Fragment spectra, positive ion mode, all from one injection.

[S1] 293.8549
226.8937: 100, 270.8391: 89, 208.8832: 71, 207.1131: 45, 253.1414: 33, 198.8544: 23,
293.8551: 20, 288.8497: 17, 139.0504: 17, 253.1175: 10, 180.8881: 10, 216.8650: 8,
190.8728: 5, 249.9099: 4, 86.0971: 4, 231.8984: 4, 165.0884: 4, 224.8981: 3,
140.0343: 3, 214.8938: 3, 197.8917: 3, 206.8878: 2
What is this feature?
Likely inorganic or metal-containing ion. Retention time: 5.5 min.

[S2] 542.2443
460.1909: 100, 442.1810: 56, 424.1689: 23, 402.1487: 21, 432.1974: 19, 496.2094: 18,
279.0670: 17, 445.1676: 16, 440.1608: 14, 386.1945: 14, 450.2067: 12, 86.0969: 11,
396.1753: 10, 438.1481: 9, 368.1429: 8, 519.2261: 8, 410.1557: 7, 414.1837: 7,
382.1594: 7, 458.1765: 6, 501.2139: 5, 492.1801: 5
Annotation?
Fragments with one fitting formula: 86.0969 C5H12N+. Candidate ion formulas, none certain: C35H32N3O3+ (score 0.10, explains 82%). Retention time: 5.6 min.

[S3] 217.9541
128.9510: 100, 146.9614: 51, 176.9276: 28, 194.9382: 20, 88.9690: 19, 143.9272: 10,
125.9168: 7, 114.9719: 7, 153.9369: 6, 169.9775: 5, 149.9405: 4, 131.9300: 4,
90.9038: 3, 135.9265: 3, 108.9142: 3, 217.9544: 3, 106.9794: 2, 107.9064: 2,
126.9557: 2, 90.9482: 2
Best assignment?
Likely inorganic or metal-containing ion. Retention time: 5.6 min.

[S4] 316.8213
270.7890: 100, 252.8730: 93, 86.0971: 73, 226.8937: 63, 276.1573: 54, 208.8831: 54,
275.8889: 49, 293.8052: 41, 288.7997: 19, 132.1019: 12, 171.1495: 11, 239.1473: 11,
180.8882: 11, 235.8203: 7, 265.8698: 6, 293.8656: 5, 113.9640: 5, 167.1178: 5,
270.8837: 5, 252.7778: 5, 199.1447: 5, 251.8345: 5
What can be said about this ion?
Likely inorganic or metal-containing ion. Retention time: 5.6 min.

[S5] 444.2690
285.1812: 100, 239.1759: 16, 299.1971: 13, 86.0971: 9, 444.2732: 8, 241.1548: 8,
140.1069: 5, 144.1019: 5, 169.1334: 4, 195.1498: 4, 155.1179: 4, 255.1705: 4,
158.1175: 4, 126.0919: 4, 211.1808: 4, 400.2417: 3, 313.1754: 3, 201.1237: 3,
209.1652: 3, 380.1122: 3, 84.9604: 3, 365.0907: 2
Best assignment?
Likely formula C21H37N3O7 ([M+H]+, ion C21H38N3O7+). Retention time: 5.6 min.
Peak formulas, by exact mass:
- m/z 86.0971 C5H12N+
- m/z 140.1069 C8H14NO+
- m/z 144.1019 C7H14NO2+
- m/z 155.1179 C8H15N2O+
- m/z 169.1334 C9H17N2O+
- m/z 195.1498 C11H19N2O+
- m/z 239.1759 C13H23N2O2+
- m/z 241.1548 C12H21N2O3+
- m/z 285.1812 C14H25N2O4+
- m/z 299.1971 C15H27N2O4+
- m/z 444.2732 precursor

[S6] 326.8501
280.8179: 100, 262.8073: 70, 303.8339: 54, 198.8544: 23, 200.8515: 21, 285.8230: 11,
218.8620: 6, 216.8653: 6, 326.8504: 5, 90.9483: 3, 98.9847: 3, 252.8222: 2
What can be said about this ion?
Likely inorganic or metal-containing ion. Retention time: 5.6 min.

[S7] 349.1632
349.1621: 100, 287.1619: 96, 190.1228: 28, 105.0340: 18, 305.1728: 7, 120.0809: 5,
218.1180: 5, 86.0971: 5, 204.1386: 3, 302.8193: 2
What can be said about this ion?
Likely formula C17H26O6 ([M+Na]+, ion C17H26NaO6+). Another ion of the same compound would help confirm this. Retention time: 5.6 min.
Peak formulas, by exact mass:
- m/z 105.0340 C7H5O+
- m/z 287.1619 C16H24NaO3+
- m/z 305.1728 C16H26NaO4+
- m/z 349.1621 precursor

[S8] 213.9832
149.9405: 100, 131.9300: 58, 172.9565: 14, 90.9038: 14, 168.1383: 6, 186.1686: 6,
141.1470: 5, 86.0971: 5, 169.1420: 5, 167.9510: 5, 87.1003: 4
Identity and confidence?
Likely inorganic or metal-containing ion. Retention time: 5.6 min.

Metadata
Acquired on: Q Exactive
Sample: medium: iron-free medium; extract: PPL SPE, acidified to pH 2; run type: medium control; method: native ESI with post-column iron addition
Title: Altermonas Iron Limiting Media Metabolomic Profling
Tags: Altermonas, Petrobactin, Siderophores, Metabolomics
